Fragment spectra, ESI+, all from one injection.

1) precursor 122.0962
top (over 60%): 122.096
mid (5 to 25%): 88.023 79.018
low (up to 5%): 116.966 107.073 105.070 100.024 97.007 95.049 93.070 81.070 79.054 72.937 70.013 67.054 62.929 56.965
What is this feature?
C8H12N+; most likely C8H11N as [M+H]+. No structure assigned. Elutes at 258 s.

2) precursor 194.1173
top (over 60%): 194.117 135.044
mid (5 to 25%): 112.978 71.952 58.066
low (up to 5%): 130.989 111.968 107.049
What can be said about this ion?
C11H16NO2+; most likely C11H16NO2 as [M]+. No structure assigned. (p = 0.79). Elutes at 263 s.
Chance of each structure for C11H16NO2 [M]+: 0.48 (4-carboxyphenyl)methyl-trimethylazanium, C[N+](C)(C)Cc1ccc(C(=O)O)cc1; 0.03 (3-carboxyphenyl)methyl-trimethylazanium, C[N+](C)(C)Cc1cccc(C(=O)O)c1; 0.49 other
Annotated peaks: 58.066 C3H8N+; 107.049 C7H7O+ (C4H9NO lost); 135.044 C8H7O2+ (C3H9N lost); 194.117 precursor

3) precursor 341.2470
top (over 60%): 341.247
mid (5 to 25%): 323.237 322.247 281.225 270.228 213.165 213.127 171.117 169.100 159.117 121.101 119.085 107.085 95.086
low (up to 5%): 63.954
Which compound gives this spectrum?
Composition C23H33O2+; not identified further. (p = 0.94). Elutes at 277 s.
Chance of each structure for C23H32O2 [M+H]+: 0.28 C#CC1(OC(C)=O)CCC2C3CCC4CC=CCC4(C)C3CCC21C; 0.72 other
Annotated peaks: 95.086 C7H11+; 107.085 C8H11+; 119.085 C9H11+; 121.101 C9H13+; 159.117 C12H15+; 169.100 C13H13+; 171.117 C13H15+; 213.127 C15H17O+; 323.237 C23H31O+ (H2O lost); 341.247 precursor

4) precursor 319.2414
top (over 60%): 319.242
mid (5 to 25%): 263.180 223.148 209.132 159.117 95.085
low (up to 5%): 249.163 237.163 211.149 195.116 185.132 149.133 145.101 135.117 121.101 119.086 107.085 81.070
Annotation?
Tentative composition C24H31+. Another ion of the same compound would help confirm this. (p = 0.89). Elutes at 280 s.
Annotated peaks: 81.070 C6H9+; 95.085 C7H11+; 107.085 C8H11+; 119.086 C9H11+; 121.101 C9H13+; 135.117 C10H15+; 145.101 C11H13+; 149.133 C11H17+; 159.117 C12H15+; 185.132 C14H17+; 195.116 C15H15+; 209.132 C16H17+; 211.149 C16H19+; 223.148 C17H19+ (C7H12 lost); 237.163 C18H21+ (C6H10 lost); 249.163 C19H21+ (C5H10 lost); 263.180 C20H23+ (C4H8 lost); 319.242 precursor

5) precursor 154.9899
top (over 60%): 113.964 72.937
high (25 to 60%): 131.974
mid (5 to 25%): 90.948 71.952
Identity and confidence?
Reads as inorganic or metal-containing ion. (p = 0.80). Elutes at 286 s.

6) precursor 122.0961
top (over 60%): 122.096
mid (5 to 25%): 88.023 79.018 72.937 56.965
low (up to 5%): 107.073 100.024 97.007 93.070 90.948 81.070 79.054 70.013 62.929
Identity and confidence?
Composition C8H12N+; not identified further. A better scan would help confirm this. Elutes at 288 s.

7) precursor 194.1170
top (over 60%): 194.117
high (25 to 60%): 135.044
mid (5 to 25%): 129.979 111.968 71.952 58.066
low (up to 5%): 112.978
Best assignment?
C11H16NO2+; most likely C11H16NO2 as [M]+. No structure assigned. (p = 0.79). Elutes at 292 s.
Chance of each structure for C11H16NO2 [M]+: 0.48 (4-carboxyphenyl)methyl-trimethylazanium, C[N+](C)(C)Cc1ccc(C(=O)O)cc1; 0.03 (3-carboxyphenyl)methyl-trimethylazanium, C[N+](C)(C)Cc1cccc(C(=O)O)c1; 0.49 other
Annotated peaks: 58.066 C3H8N+; 135.044 C8H7O2+ (C3H9N lost); 194.117 precursor

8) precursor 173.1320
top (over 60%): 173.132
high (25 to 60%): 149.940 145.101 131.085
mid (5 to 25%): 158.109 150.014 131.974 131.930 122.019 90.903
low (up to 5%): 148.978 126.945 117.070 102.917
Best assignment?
Tentative composition C13H17+. Elutes at 294 s.

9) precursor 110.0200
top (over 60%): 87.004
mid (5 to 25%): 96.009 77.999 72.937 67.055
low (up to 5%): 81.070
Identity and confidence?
Probably not a sample metabolite as such: magnesium adduct ion, MgC2H4N3O+. A better scan would help confirm this. (p = 0.90). Elutes at 296 s.

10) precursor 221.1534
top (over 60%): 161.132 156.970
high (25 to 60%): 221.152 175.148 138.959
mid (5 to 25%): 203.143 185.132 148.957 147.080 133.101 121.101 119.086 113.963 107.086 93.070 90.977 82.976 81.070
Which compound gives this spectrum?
C14H21O2+; most likely C14H20O2 as [M+H]+. No structure assigned. (p = 0.88). Elutes at 301 s.
Chance of each structure for C14H20O2 [M+H]+: 0.10 C=C1CCCC2(C)CC3OC(=O)CC3CC12; 0.90 other
Annotated peaks: 81.070 C6H9+; 93.070 C7H9+; 107.086 C8H11+; 119.086 C9H11+; 121.101 C9H13+; 133.101 C10H13+ (C4H8O2 lost); 147.080 C10H11O+ (C4H10O lost); 161.132 C12H17+ (C2H4O2 lost); 175.148 C13H19+ (CH2O2 lost); 185.132 C14H17+ (2 H2O lost); 203.143 C14H19O+ (H2O lost); 221.152 precursor

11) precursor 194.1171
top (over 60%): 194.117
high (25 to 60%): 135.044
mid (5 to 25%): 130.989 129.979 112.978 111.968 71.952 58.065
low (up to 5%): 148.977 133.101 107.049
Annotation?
C11H16NO2+; most likely C11H16NO2 as [M]+. No structure assigned. (p = 0.81). Elutes at 303 s.
Chance of each structure for C11H16NO2 [M]+: 0.48 (4-carboxyphenyl)methyl-trimethylazanium, C[N+](C)(C)Cc1ccc(C(=O)O)cc1; 0.03 (3-carboxyphenyl)methyl-trimethylazanium, C[N+](C)(C)Cc1cccc(C(=O)O)c1; 0.49 other
Annotated peaks: 58.065 C3H8N+; 107.049 C7H7O+ (C4H9NO lost); 133.101 C10H13+ (CH3NO2 lost); 135.044 C8H7O2+ (C3H9N lost); 194.117 precursor

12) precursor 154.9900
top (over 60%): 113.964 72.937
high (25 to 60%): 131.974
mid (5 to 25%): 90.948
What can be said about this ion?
Reads as inorganic or metal-containing ion. (p = 0.80). Elutes at 311 s.

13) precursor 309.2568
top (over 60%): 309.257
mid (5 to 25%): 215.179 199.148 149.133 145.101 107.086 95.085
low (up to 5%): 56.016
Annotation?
Composition C23H33+; not identified further. A better scan would help confirm this. (p = 0.93). Elutes at 313 s.
Annotated peaks: 95.085 C7H11+; 107.086 C8H11+; 145.101 C11H13+; 149.133 C11H17+; 199.148 C15H19+; 215.179 C16H23+ (C7H10 lost); 309.257 precursor

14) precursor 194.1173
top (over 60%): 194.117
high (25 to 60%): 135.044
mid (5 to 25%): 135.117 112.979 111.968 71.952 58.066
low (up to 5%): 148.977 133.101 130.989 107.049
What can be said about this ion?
C11H16NO2+; most likely C11H16NO2 as [M]+. No structure assigned. (p = 0.80). Elutes at 314 s.
Chance of each structure for C11H16NO2 [M]+: 0.48 (4-carboxyphenyl)methyl-trimethylazanium, C[N+](C)(C)Cc1ccc(C(=O)O)cc1; 0.03 (3-carboxyphenyl)methyl-trimethylazanium, C[N+](C)(C)Cc1cccc(C(=O)O)c1; 0.49 other
Annotated peaks: 58.066 C3H8N+; 107.049 C7H7O+ (C4H9NO lost); 133.101 C10H13+ (CH3NO2 lost); 135.044 C8H7O2+ (C3H9N lost); 135.117 C10H15+ (CHNO2 lost); 194.117 precursor

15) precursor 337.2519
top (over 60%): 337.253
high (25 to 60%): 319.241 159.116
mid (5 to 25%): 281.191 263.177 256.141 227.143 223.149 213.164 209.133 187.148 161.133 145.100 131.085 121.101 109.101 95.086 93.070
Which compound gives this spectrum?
Tentative composition C24H33O+. (p = 0.57). Elutes at 315 s.
Chance of each structure for C24H36O3 [M+H-2H2O]+: 0.16 CC(CCC(=O)O)C1CCC2C3C(=O)CC4CC=CCC4(C)C3CCC12C (in silico); 0.84 other
Annotated peaks: 93.070 C7H9+; 95.086 C7H11+; 109.101 C8H13+; 121.101 C9H13+; 131.085 C10H11+; 145.100 C11H13+; 159.116 C12H15+; 161.133 C12H17+; 187.148 C14H19+; 209.133 C16H17+; 213.164 C16H21+; 227.143 C16H19O+; 319.241 C24H31+ (H2O lost); 337.253 precursor

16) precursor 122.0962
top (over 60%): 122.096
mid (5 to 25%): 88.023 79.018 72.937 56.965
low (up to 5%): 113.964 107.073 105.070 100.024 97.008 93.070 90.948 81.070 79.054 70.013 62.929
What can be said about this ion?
Composition C8H12N+; not identified further. A better scan would help confirm this. Elutes at 316 s.

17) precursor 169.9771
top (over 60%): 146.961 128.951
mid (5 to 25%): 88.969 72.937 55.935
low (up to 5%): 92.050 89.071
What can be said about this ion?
Reads as inorganic or metal-containing ion. (p = 0.80). Elutes at 317 s.

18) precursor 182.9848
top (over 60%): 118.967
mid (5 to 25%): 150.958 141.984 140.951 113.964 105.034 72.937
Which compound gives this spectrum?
Reads as inorganic or metal-containing ion. (p = 0.80). Elutes at 318 s.

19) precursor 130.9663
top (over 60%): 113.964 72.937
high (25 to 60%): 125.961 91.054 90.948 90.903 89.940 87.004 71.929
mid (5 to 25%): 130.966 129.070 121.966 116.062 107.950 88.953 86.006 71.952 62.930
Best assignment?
Reads as inorganic or metal-containing ion. (p = 0.80). Elutes at 318 s.

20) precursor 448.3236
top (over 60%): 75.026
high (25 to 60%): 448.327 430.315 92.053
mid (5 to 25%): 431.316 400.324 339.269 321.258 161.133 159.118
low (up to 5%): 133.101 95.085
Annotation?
Tentative composition C27H46NO2S+. (p = 0.58). Elutes at 327 s.
Chance of each structure for C27H47NO3S [M+H-H2O]+: 0.41 CSCCNC(=O)CCC(C)C1CCC2C3C(O)CC4CC(O)CCC4(C)C3CCC12C; 0.05 CSCCNC(=O)CCC(C)C1CCC2C3CCC4CC(O)CCC4(C)C3CC(O)C12C; 0.54 other
Annotated peaks: 75.026 C3H7S+; 92.053 C3H10NS+; 95.085 C7H11+; 133.101 C10H13+; 161.133 C12H17+; 321.258 C24H33+; 339.269 C24H35O+; 448.327 precursor

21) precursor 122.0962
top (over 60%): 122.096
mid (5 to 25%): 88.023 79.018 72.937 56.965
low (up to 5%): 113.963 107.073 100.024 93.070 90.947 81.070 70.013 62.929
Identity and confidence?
Composition C8H12N+; not identified further. A better scan would help confirm this. Elutes at 332 s.

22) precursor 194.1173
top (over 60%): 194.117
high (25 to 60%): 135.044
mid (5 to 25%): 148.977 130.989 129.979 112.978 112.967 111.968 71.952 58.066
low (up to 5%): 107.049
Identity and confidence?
C11H16NO2+; most likely C11H16NO2 as [M]+. No structure assigned. Elutes at 338 s.

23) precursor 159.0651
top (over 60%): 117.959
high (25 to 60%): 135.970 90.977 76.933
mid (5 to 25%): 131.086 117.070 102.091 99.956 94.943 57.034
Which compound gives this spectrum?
Reads as inorganic or metal-containing ion. A better scan would help confirm this. (p = 0.78). Elutes at 340 s.

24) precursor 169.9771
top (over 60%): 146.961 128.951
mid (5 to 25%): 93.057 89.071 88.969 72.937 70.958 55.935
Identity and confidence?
Reads as inorganic or metal-containing ion. (p = 0.80). Elutes at 341 s.

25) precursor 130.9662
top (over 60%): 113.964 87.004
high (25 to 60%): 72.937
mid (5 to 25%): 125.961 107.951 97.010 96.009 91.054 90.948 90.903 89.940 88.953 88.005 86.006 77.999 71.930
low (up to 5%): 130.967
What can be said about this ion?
Reads as inorganic or metal-containing ion. (p = 0.80). Elutes at 341 s.

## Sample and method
Sample origin: Rattus norvegicus
Instrument: Q Exactive
Preparation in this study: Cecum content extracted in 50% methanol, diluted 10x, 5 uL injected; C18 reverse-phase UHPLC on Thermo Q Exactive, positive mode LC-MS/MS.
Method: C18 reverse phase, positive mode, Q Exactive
Material: cecum
Setting: site MI
Extract: 50% MeOH
Project: CMI - SEED - Cecum Metabolomics
